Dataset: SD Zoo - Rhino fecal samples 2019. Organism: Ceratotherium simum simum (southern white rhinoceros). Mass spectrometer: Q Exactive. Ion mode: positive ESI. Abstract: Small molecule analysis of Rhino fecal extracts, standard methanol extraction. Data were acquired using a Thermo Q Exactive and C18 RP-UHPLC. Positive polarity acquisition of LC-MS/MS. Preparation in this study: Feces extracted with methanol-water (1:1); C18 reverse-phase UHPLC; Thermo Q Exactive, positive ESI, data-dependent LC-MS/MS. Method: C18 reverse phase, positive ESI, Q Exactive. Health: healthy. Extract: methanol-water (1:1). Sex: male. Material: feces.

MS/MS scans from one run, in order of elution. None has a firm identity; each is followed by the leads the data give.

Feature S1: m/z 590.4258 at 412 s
57.0704:135 (C4H9+)
71.0858:340 (C5H11+)
73.0651:21
85.1013:231 (C6H13+)
87.0441:139 (C4H7O2+)
89.0597:999
93.0698:27
107.0703:24
121.0648:269 (C8H9O+)
131.0701:46 (C6H11O3+)
133.0859:626
134.0892:22
135.0802:35
147.0804:110 (C10H11O+)
149.0961:62 (C10H13O+)
163.1115:39
165.0912:157 (C10H13O2+)
175.0968:20
177.1121:149
191.1061:28
209.1169:51 (C12H17O3+)
221.1388:25
247.2054:196 (C17H27O+)
255.1598:20
291.2320:243 (C19H31O2+)
292.2357:33
335.2578:41
447.2585:44 (C22H39O9+)
573.3997:23
Result: [M+NH4]+ of C31H56O9; a weak lead is CCCCCCCCCc1ccc(OCCOCCOCCOCCOCCOCCOCCOCCO)cc1 or something close to it. Likely class: Phenol ethers. (p = 0.52).
Structure candidates for C31H56O9 [M+NH4]+, most likely first: CCCCCCCCCc1ccc(OCCOCCOCCOCCOCCOCCOCCOCCO)cc1 (0.30); CCCCCCC(C)(C)c1ccc(OCCOCCOCCOCCOCCOCCOCCOCCO)cc1 (0.20); not listed (0.50)

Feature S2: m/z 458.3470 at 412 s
57.0704:233 (C4H9+)
71.0858:547 (C5H11+)
81.0699:21
85.1013:308 (C6H13+)
87.0441:71 (C4H7O2+)
89.0597:999
93.0700:83 (C7H9+)
95.0857:23
107.0704:26
107.0856:35
109.1010:21
119.0491:22
119.0859:23
121.0647:871 (C8H9O+)
122.0680:33
123.0416:38
133.0859:716
135.0803:28
135.1167:21
147.0804:98 (C10H11O+)
149.0964:32
163.1115:33
165.0909:546 (C10H13O2+)
166.0950:31
177.1122:117
191.1066:21
209.1171:205 (C12H17O3+)
227.1274:90 (C12H19O4+)
247.2056:176 (C17H27O+)
271.1533:46 (C14H23O5+)
291.2320:157
292.2337:21
315.1803:837 (C16H27O6+)
316.1831:73
441.3214:176 (C25H45O6+)
442.3224:28
Result: [M+NH4]+ of C25H44O6; a weak lead is CCCCCCCCCc1ccc(OCCOCCOCCOCCOCCO)cc1 or something close to it. Likely class: Benzene and substituted derivatives. (p = 0.51).
Structure candidates for C25H44O6 [M+NH4]+, most likely first: CCCCCCC(C)(C)c1ccc(OCCOCCOCCOCCOCCO)cc1 (0.28); CCCCCCCCCc1ccc(OCCOCCOCCOCCOCCO)cc1 (0.14); not listed (0.58)

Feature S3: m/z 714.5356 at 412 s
57.0340:999 (C3H5O+)
58.0374:21
59.0496:274 (C3H7O+)
69.0702:28
81.0699:60 (C6H9+)
97.0646:32
99.0805:237 (C6H11O+)
101.0961:45 (C6H13O+)
115.0752:168 (C6H11O2+)
117.0911:93 (C6H13O2+)
157.1223:495 (C9H17O2+)
175.1325:46 (C9H19O3+)
215.1645:48 (C12H23O3+)
609.6373:25
Result: Best ion formula, uncertain: C36H76NO12+. (p = 0.57).
Structure candidates for C36H72O12 [M+NH4]+, most likely first: C=CCOCC(C)OCC(C)OCC(C)OCC(C)OCC(C)OCC(C)OCC(C)OCC(C)OCC(C)OCC(C)OCC(C)O (in silico) (0.14); not listed (0.86)

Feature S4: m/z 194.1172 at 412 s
58.0656:112 (C3H8N+)
95.0490:14
95.0858:17
105.0702:14
107.0492:30 (C7H7O+)
107.0856:23 (C8H11+)
111.0804:19
119.0854:16
121.1013:21
123.0799:12
129.8290:12
135.0440:558 (C8H7O2+)
135.1169:18
136.0476:23
137.0954:16
160.1384:15
194.1175:999 (C11H16NO2+ precursor)
Result: [M]+ of C11H16NO2; best candidate, uncertain: (4-carboxyphenyl)methyl-trimethylazanium, C[N+](C)(C)Cc1ccc(C(=O)O)cc1. (p = 0.56).
Structure candidates for C11H16NO2 [M]+, most likely first: (4-carboxyphenyl)methyl-trimethylazanium, C[N+](C)(C)Cc1ccc(C(=O)O)cc1 (0.56); (3-carboxyphenyl)methyl-trimethylazanium, C[N+](C)(C)Cc1cccc(C(=O)O)c1 (0.06); not listed (0.38)

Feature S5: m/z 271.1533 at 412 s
89.0598:385 (C4H9O2+ from *CCOCCO)
91.0540:53 (C7H7+)
92.1032:60
93.0697:284 (C7H9+)
105.9226:61
121.0648:999 (C8H9O+ from *CCOc1ccccc1)
123.0415:93
133.0861:105 (C6H13O3+ from *CCOCCOCCO)
137.0571:53
145.1025:49
165.0910:155 (C10H13O2+ from *CCOCCOc1ccccc1)
182.8922:54
197.0787:122
271.1520:98 (C14H23O5+ precursor)
Result: Likely 2-[2-[2-(2-phenoxyethoxy)ethoxy]ethoxy]ethanol, OCCOCCOCCOCCOc1ccccc1 (C14H22O5, [M+H]+). Likely class: Phenol ethers. (p = 0.75).
Structure candidates for C14H22O5 [M+H]+, most likely first: 2-[2-[2-(2-phenoxyethoxy)ethoxy]ethoxy]ethanol, OCCOCCOCCOCCOc1ccccc1 (0.75); not listed (0.25)

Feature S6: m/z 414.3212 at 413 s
57.0704:206 (C4H9+)
64.9776:46
71.0858:503 (C5H11+)
81.0697:38
83.0851:27
85.1012:270 (C6H13+)
89.0597:627
93.0699:92 (C7H9+)
119.0854:111 (C9H11+)
121.0647:729 (C8H9O+)
123.0415:62
133.0857:345
147.0798:62 (C10H11O+)
165.0911:482 (C10H13O2+)
177.1125:65
179.7782:30
183.1012:54 (C10H15O3+)
209.1168:158 (C12H17O3+)
247.2071:57
271.1542:999 (C14H23O5+)
272.1569:83
291.2320:68
348.0557:31
388.7621:37
397.2940:56 (C23H41O5+)
Result: [M+NH4]+ of C23H40O5; a weak lead is nonoxynol 4, CCCCCCCCCc1ccc(OCCOCCOCCOCCO)cc1 or something close to it. (p = 0.51).
Structure candidates for C23H40O5 [M+NH4]+, most likely first: CCCCCCC(C)(C)c1ccc(OCCOCCOCCOCCO)cc1 (0.30); nonoxynol 4, CCCCCCCCCc1ccc(OCCOCCOCCOCCO)cc1 (0.19); not listed (0.51)

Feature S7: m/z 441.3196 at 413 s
57.0704:200 (C4H9+)
69.0701:42 (C5H9+)
71.0858:486 (C5H11+)
81.0698:31
85.1013:238 (C6H13+)
87.0442:44 (C4H7O2+)
89.0598:999
91.0543:33
93.0699:96 (C7H9+)
95.0857:62 (C7H11+)
107.0858:51 (C8H11+)
109.1011:78 (C8H13+)
119.0852:78 (C9H11+)
121.0648:785 (C8H9O+)
121.1011:50 (C9H13+)
122.0678:39
123.0415:125
133.0859:566
135.0798:36
135.1165:43 (C10H15+)
137.0572:54
147.0802:99 (C10H11O+)
149.0965:41 (C10H13O+)
163.1112:35
163.1472:36
165.0909:470 (C10H13O2+)
175.1483:48 (C13H19+)
177.1120:102
189.1638:40 (C14H21+)
193.0843:34
206.0167:32
209.1166:147 (C12H17O3+)
247.2065:149 (C17H27O+)
251.1251:41
291.2318:146 (C19H31O2+)
315.1800:296 (C16H27O6+)
Result: [M+H]+ of C25H44O6; a weak lead is CCCCCCCCCc1ccc(OCCOCCOCCOCCOCCO)cc1 or something close to it. (p = 0.52).
Structure candidates for C25H44O6 [M+H]+, most likely first: CCCCCCCCCc1ccc(OCCOCCOCCOCCOCCO)cc1 (0.28); CCCCCCC(C)(C)c1ccc(OCCOCCOCCOCCOCCO)cc1 (0.14); not listed (0.58)

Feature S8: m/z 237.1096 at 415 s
107.0855:62 (C8H11+)
123.0415:236 (C5H8NaO2+)
137.0962:100 (C9H13O+)
177.0886:66 (C9H14NaO2+)
179.0685:359 (C8H12NaO3+)
179.1066:82 (C11H15O2+)
196.0051:105
237.1097:999 (C11H18NaO4+ precursor)
Result: C11H18NaO4+; most likely C11H18O4 as [M+Na]+. No structure assigned. (p = 0.78)

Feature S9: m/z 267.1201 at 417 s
69.0701:89 (C5H9+)
71.0269:50
81.0700:176 (C6H9+)
83.0856:125 (C6H11+)
93.0701:83 (C7H9+)
95.0855:282 (C7H11+)
109.1010:164 (C8H13+)
123.0415:140 (C5H8NaO2+)
123.0804:121 (C8H11O+)
171.1803:63
179.1039:125 (C9H16NaO2+)
193.0833:90 (C9H14NaO3+)
204.0337:60
209.0783:380 (C9H14NaO4+)
267.1202:999 (C12H20NaO5+ precursor)
Result: Best ion formula, uncertain: C12H20NaO5+. (p = 0.70)

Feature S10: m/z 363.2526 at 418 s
57.0704:999 (C4H9+)
67.0547:92 (C5H7+)
68.9485:96
69.0701:170 (C5H9+)
81.0701:180 (C6H9+)
85.0649:912 (C5H9O+)
90.9768:552
93.0699:135 (C7H9+)
95.0856:158 (C7H11+)
108.9391:116
109.1011:185 (C8H13+)
135.1170:320 (C10H15+)
139.8476:136
158.9646:264
161.1287:115
197.1170:126 (C11H17O3+)
235.2051:387 (C16H27O+)
279.1959:158 (C17H27O3+)
291.2687:323 (C20H35O+)
331.2614:191
363.2512:231 (C22H35O4+ precursor)
Result: The ion is C22H35O4+. This scan alone may not settle the call. (p = 0.93)

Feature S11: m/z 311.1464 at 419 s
55.0549:94 (C4H7+)
69.0703:204 (C5H9+)
72.0447:999
81.0701:100 (C6H9+)
83.0857:175 (C6H11+)
97.1011:93 (C7H13+)
110.9910:79
114.0914:179
119.0702:79 (C5H11O3+)
121.1009:110 (C9H13+)
123.0416:599 (C5H8NaO2+)
123.1165:77 (C9H15+)
128.1069:207
135.1162:96 (C10H15+)
137.0572:174 (C6H10NaO2+)
142.1222:145
142.9373:85
156.1379:127
175.0345:86
181.0832:245 (C8H14NaO3+)
182.9827:94
184.1695:132
193.0827:144 (C9H14NaO3+)
223.0942:106 (C10H16NaO4+)
237.1095:512 (C11H18NaO4+)
253.1424:96
311.1459:836 (C14H24NaO6+ precursor)
Result: C14H24NaO6+; most likely C14H24O6 as [M+Na]+. No structure assigned. This scan alone may not settle the call. (p = 0.81)

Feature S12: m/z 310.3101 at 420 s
55.0547:27 (C4H7+)
57.0702:27 (C4H9+)
69.0702:40 (C5H9+)
71.0857:24 (C5H11+)
72.0447:394 (C3H6NO+)
81.0699:26 (C6H9+)
83.0856:40 (C6H11+)
88.8865:19
95.0855:27 (C7H11+)
97.1011:32 (C7H13+)
111.1167:24 (C8H15+)
114.0914:76 (C6H12NO+)
123.0418:110
125.0202:19
128.1066:65 (C7H14NO+)
137.0570:31
142.1226:72 (C8H16NO+)
156.1388:26 (C9H18NO+)
170.1541:38 (C10H20NO+)
181.0838:50
193.0827:23
218.7435:18
237.1102:90
252.1831:17
310.3103:999 (C20H40NO+ precursor)
Result: Probably FA 18:1 amide of dimethylamine, C20H39NO, as [M+H]+. (p = 0.70)

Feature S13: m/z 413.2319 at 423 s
51.0564:41
81.0699:77 (C6H9+)
93.0697:56 (C7H9+)
95.0853:97 (C7H11+)
106.8665:54
121.1010:87 (C9H13+)
123.0417:106
159.1160:72 (C12H15+)
163.0392:999 (C9H7O3+)
191.1794:185 (C14H23+)
209.0786:80
223.0943:79
307.2633:58
Result: The ion is C25H33O5+. This scan alone may not settle the call. (p = 0.97)

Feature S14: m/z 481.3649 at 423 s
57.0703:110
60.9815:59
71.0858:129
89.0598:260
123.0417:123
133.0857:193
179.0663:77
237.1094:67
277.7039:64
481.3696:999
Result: Formula candidates: C25H54O6P+ (54% of fragment height). If right, neutral C25H53O6P, [M+H]+. If C25H54O6P+: main product ions: 71.0858 C5H11+, 57.0703 C4H9+. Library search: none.

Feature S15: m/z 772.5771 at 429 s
57.0340:999 (C3H5O+)
59.0496:352 (C3H7O+)
63.0159:23
81.0702:78 (C6H9+)
91.8643:25
97.0648:50 (C6H9O+)
99.0804:224 (C6H11O+)
101.0960:86 (C6H13O+)
115.0755:177 (C6H11O2+)
117.0910:83 (C6H13O2+)
157.1223:483 (C9H17O2+)
159.1391:32
215.1646:48 (C12H23O3+)
526.4864:28
589.4315:27
Result: C39H82NO13+; most likely C39H78O13 as [M+NH4]+. No structure assigned. (p = 0.82).
Structure candidates for C39H78O13 [M+NH4]+, most likely first: C=CCOCC(C)OCC(C)OCC(C)OCC(C)OCC(C)OCC(C)OCC(C)OCC(C)OCC(C)OCC(C)OCC(C)OCC(C)O (in silico) (0.13); C=CCOC(C)COC(C)COC(C)COC(C)COC(C)COC(C)COC(C)COC(C)COC(C)COC(C)COC(C)COC(C)CO (in silico) (0.06); not listed (0.81)
